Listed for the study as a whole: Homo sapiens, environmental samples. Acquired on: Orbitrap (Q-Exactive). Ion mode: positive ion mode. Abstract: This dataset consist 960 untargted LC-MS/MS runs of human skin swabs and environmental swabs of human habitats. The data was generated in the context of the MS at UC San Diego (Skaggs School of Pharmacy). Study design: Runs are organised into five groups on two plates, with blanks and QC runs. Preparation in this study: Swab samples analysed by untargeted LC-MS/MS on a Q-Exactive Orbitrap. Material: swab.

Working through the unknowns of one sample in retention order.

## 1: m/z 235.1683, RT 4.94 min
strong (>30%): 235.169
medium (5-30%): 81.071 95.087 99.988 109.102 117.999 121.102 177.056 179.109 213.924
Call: Best ion formula, uncertain: C15H23O2+. This scan alone may not settle the call.

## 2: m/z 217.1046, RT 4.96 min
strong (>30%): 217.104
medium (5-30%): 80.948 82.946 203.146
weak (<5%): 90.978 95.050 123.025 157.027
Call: Reads as inorganic or metal-containing ion.

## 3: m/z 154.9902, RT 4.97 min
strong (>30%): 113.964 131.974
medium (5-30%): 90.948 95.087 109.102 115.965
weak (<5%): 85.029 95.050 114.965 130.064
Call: Likely iron adduct ion: FeC4H7N2O+.

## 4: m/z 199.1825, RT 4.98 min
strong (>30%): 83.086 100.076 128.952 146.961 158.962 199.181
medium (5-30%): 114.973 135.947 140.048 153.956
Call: Low-mass fragments fit 100.076 C5H10NO+, 83.086 C6H11+.

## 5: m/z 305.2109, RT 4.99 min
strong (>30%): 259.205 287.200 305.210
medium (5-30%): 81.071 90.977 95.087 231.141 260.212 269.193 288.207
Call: Likely formula C19H28O3 ([M+H]+, ion C19H29O3+).

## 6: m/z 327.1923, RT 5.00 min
strong (>30%): 327.193 [C19H28NaO3+ precursor]
medium (5-30%): 89.061 95.017 98.985
weak (<5%): 81.071 [C6H9+] 95.087 [C7H11+] 133.087 145.104 242.957 287.163 [C16H24NaO3+ (loss of C3H4)]
Call: Best ion formula, uncertain: C19H28NaO3+. Another ion of the same compound would help confirm this.

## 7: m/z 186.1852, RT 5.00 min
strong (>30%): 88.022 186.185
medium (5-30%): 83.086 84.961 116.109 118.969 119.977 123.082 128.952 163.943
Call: Best ion formula, uncertain: C11H24NO+. Much of the strong signal is not assigned to this ion.

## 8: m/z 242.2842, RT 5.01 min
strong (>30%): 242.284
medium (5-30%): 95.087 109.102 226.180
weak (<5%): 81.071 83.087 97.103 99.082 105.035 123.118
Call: Best ion formula, uncertain: C16H36N+.

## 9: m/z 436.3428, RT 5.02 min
strong (>30%): 149.023 [C8H5O3+]
medium (5-30%): 98.069 126.083 126.899 150.028 164.074 167.035 [C8H7O4+] 229.948
Call: The ion is C26H46NO4+. This scan alone may not settle the call.
Chance of each structure for C26H42O4 [M+NH4]+: Dinonyl phthalate, CCCCCCCCCOC(=O)c1ccccc1C(=O)OCCCCCCCCC 24%; 2-octadecoxycarbonylbenzoic acid, CCCCCCCCCCCCCCCCCCOC(=O)c1ccccc1C(=O)O 7%; Octyl decyl phthalate, CCCCCCCCCCOC(=O)c1ccccc1C(=O)OCCCCCCCC 5%; 2-(11-methylheptadecoxycarbonyl)benzoic acid, CCCCCCC(C)CCCCCCCCCCOC(=O)c1ccccc1C(=O)O 3%; Di(2,6-dimethyl-4-heptyl) phthalate, CC(C)CC(CC(C)C)OC(=O)c1ccccc1C(=O)OC(CC(C)C)CC(C)C 3%; not listed 58%

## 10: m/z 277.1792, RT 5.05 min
strong (>30%): 149.023 [C8H5O3+ (loss of C9H20)]
medium (5-30%): 80.949 81.071 [C6H9+ (loss of C11H16O3)] 89.061 119.087 [C9H11+ (loss of C8H14O3)] 213.925 277.180 [C17H25O3+ precursor]
weak (<5%): 95.087 [C7H11+ (loss of C10H14O3)] 105.071 [C8H9+ (loss of C9H16O3)] 217.160 [C15H21O+ (loss of C2H4O2)]
Call: Best ion formula, uncertain: C17H25O3+. This scan alone may not settle the call.

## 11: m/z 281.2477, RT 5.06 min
strong (>30%): 81.071 [C6H9+] 83.086 [C6H11+ (loss of C12H22O2)] 89.061 93.071 [C7H9+ (loss of C11H24O2)] 95.086 [C7H11+ (loss of C11H22O2)] 97.102 109.103 121.102 [C9H13+ (loss of C9H20O2)] 135.118 [C10H15+ (loss of C8H18O2)] 223.114
Call: The ion is C18H33O2+. This scan alone may not settle the call.

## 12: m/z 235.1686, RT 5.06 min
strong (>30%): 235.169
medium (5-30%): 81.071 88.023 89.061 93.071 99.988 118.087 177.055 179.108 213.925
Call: Best ion formula, uncertain: C15H23O2+. This scan alone may not settle the call.

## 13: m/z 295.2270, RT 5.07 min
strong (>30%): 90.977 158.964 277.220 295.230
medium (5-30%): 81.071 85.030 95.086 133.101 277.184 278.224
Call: Best ion formula, uncertain: C18H31O3+.

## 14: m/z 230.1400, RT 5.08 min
strong (>30%): 230.140 [C12H16N5+ precursor]
medium (5-30%): 148.087 [C8H10N3+ (loss of C4H6N2)] 151.039 189.115 [C10H13N4+ (loss of C2H3N)]
weak (<5%): 81.071 95.087 [C7H11+ (loss of C5H5N5)] 105.035 109.103 124.088 [C6H10N3+ (loss of C6H6N2)] 149.072
Call: Best ion formula, uncertain: C12H16N5+. This spectrum alone may not be enough to confirm it.

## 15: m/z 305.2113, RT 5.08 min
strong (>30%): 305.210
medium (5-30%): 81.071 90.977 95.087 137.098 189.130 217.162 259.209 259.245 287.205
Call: Not annotated.
